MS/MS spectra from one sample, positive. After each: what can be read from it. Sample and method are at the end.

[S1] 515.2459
123.0419:191 133.0659:164 135.0806:198[C9H11O+] 137.0576:165 153.0553:164[C8H9O3+] 161.0596:468[C10H9O2+] 163.0749:575[C10H11O2+] 164.0791:189 179.0694:304 181.0491:999 181.0854:373 182.0541:108 189.0530:131 191.0694:160[C11H11O3+] 195.0975:106 207.0649:678 208.0693:130 209.0803:493 225.0763:359 235.0604:488 235.1344:110[C17H17N+•] 237.1148:122 251.1255:141 253.0718:615 255.1207:109 263.1234:136 281.1397:100 325.1583:104
ID: Ion formula probably C21H35N6O9+. This spectrum alone may not be enough to confirm it. Retention time: 6.4 min.

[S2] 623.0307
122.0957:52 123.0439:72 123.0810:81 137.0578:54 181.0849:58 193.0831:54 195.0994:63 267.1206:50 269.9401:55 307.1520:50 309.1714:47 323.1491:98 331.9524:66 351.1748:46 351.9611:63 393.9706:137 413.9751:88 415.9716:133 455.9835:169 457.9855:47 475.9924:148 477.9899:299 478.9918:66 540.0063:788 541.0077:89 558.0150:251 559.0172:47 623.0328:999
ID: Low-mass fragments fit 122.0957 C8H12N+. Retention time: 6.4 min.

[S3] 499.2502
121.0628:293 123.0407:999 137.0574:375 165.0541:347[C9H9O3+] 177.0872:270[C9H14NaO2+] 179.0678:320 179.1035:290[C9H16NaO2+] 181.0835:869 193.0826:359 195.0998:628 197.0784:365 209.0790:328 211.0936:248[C9H16NaO4+] 221.1144:361[C11H18NaO3+] 223.0961:364[C12H15O4+] 235.1310:242 237.1100:519 237.1428:220 251.1243:244[C12H20NaO4+] 251.1626:219 253.1048:244 253.1411:247 255.1202:707 267.1207:320 295.1532:595 309.1652:398[C15H26NaO5+] 311.1446:248[C14H24NaO6+] 499.2471:293[precursor]
ID: Ion formula probably C23H40NaO10+. Retention time: 7.0 min.

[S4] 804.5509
123.0426:199 137.0579:174 146.9818:922[C2H5NaO4P+] 181.0844:209 195.1002:119 197.0785:148 209.0771:164 223.0933:106[C10H16NaO4+] 237.1119:119 255.1184:187 267.1207:103 281.1343:111[C13H22NaO5+] 295.1539:120[C16H23O5+] 311.1463:103 327.1435:101 329.1584:137 381.1869:116 385.1877:158 387.1992:111 443.2287:131[C24H37NaO4P+] 459.2194:158 599.5032:373 621.4828:904 622.4883:344 745.4777:975[C41H71NaO8P+] 746.4853:331[C41H72NaO8P+•] 747.4800:111 804.5538:999[precursor]
ID: C44H80NNaO8P+; most likely C44H80NO8P as [M+Na]+. No structure assigned. Likely class: Glycerophospholipids. Retention time: 7.0 min.

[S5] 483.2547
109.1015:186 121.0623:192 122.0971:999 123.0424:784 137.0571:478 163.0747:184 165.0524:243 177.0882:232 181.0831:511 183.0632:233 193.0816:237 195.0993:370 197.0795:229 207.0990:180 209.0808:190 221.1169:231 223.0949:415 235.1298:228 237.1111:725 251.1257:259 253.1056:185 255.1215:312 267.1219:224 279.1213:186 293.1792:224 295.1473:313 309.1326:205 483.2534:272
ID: Low-mass fragments fit 122.0971 C8H12N+, 109.1015 C8H13+. Retention time: 7.0 min.

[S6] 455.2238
121.0635:296 123.0424:927 123.0805:407 137.0575:651 139.0719:259[C6H12NaO2+] 165.0906:261[C10H13O2+] 179.0670:561 179.1052:395 181.0833:618 183.0622:275 193.0825:459 195.0976:519 197.0788:346 209.0789:999 211.0937:241[C9H16NaO4+] 223.0961:531[C12H15O4+] 237.1099:375 251.0898:232[C11H16NaO5+] 253.1031:380[C11H18NaO5+] 253.1397:340[C12H22NaO4+] 265.1012:249 267.1207:475 283.1103:235 295.1515:234 323.1538:227 325.1642:341[C17H25O6+] 453.2056:265 455.2281:455[precursor]
ID: Ion formula probably C21H36NaO9+. This scan alone may not settle the call. Retention time: 7.3 min.

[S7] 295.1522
121.0859:124[C5H13O3+] 122.0998:102 123.0400:211 137.0570:155 137.0983:95 160.1121:117 164.1076:95 165.0888:159[C8H14NaO2+] 165.1122:89[C7H17O4+] 179.0692:645 179.1031:135[C9H16NaO2+] 180.0710:132 181.0831:95 183.0683:59 193.0890:61 195.0976:148 205.1179:59[C11H18NaO2+] 207.1001:118 221.1145:145[C11H18NaO3+] 223.0938:113[C10H16NaO4+] 235.0978:114 235.1331:314[C14H19O3+] 237.0706:61 237.1101:999 239.0889:93[C10H16NaO5+] 293.1404:202 293.1714:191 295.1510:383[precursor]
ID: Ion formula probably C14H24NaO5+. Retention time: 7.8 min.
Structure candidates for C14H24O5 [M+Na]+, most likely first: 1,2-bis[(4S)-2,2-dimethyl-1,3-dioxolan-4-yl]but-3-en-2-ol, C=CC(O)(CC1COC(C)(C)O1)C1COC(C)(C)O1: 0.15; not listed: 0.85

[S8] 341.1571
95.0872:67 97.0661:74 97.1013:82[C7H13+] 109.1023:142 115.0778:66 119.0885:65 121.0621:94 123.0434:114 123.0797:59 125.0630:58 137.0570:76 165.0538:77[C9H9O3+] 169.0474:65[C6H10NaO4+] 179.1050:74[C9H16NaO2+] 181.0511:69 181.0830:178 183.0624:239 195.0985:61 197.1122:115 209.0789:999 210.0827:86 211.0955:75[C11H15O4+] 253.1397:65[C12H22NaO4+] 255.1196:199 256.2651:64 281.0994:65[C12H18NaO6+] 311.1130:65 339.1446:186
ID: Ion formula probably C15H26NaO7+. This spectrum alone may not be enough to confirm it. Retention time: 7.8 min.

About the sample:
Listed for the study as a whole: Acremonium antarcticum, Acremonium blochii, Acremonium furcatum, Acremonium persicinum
Acquired on: impact HD
Preparation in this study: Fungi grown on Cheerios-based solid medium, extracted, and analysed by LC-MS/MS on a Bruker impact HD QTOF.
Medium: Cheerios-based medium
Material: fungal culture extract
Project: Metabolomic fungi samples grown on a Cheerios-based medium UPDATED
